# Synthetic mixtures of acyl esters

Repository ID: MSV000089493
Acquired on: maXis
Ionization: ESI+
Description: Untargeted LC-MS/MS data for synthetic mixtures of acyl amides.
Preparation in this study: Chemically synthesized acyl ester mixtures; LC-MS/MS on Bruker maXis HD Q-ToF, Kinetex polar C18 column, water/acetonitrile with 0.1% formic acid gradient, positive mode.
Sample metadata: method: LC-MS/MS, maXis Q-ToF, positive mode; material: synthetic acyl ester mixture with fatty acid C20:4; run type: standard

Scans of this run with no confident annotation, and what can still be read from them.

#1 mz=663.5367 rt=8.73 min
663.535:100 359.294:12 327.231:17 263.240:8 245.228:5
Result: Ion formula probably C39H74NaO6+.

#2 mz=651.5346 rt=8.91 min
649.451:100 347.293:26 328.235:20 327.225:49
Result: Ion formula probably C41H72NaO4+. This ion alone may not settle the call.

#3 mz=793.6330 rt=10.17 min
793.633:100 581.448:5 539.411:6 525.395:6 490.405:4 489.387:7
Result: Ion formula probably C51H85O6+.

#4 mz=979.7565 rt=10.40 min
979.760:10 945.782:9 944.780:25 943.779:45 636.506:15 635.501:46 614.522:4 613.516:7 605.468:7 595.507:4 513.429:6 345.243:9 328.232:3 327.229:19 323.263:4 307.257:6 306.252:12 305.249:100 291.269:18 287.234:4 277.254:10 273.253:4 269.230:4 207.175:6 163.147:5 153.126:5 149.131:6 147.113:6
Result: Mass differences fit HCl to 943.779. No confident formula. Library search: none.

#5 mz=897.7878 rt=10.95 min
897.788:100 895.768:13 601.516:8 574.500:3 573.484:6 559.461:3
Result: Ion formula probably C58H105O6+.

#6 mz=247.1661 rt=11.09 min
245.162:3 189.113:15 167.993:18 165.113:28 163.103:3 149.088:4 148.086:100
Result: By mass alone: 165.113 C8H13N4+, 148.086 C8H10N3+. Formula candidates: C12H19N6+ 0.26. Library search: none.

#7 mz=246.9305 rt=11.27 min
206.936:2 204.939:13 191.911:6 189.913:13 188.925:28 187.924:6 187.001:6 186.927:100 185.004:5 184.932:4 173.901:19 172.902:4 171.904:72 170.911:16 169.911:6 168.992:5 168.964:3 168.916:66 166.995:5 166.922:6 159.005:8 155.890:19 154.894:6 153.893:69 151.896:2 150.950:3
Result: Likely inorganic or metal-containing ion. Estimated probability 0.80.

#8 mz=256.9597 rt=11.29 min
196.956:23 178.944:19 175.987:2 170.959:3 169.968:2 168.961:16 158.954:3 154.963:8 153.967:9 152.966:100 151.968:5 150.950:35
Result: Likely inorganic or metal-containing ion. Estimated probability 0.80.
